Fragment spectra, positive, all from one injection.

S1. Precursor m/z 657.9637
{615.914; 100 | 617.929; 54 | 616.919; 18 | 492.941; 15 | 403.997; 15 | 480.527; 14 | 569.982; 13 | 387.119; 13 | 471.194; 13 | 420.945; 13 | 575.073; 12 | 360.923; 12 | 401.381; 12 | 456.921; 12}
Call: Likely inorganic or metal-containing ion. Retention 2.9 min.

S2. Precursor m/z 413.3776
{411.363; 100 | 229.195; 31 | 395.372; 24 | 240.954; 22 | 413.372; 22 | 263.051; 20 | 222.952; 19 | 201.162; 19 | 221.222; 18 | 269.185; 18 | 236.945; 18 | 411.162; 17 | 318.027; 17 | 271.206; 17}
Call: Composition C29H49O+; not identified further. Some main peaks are unassigned, so the spectrum may be mixed. Retention 3.8 min.

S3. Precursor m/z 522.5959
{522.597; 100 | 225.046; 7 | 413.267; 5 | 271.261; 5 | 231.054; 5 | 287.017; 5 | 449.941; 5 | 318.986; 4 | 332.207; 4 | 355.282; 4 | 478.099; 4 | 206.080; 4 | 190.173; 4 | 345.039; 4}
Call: Tentative composition C36H76N+. Retention 4.6 min.

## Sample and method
MS platform: maXis
Sample: run type: blank; method: C18 reversed phase, ESI, maXis Q-TOF
Project: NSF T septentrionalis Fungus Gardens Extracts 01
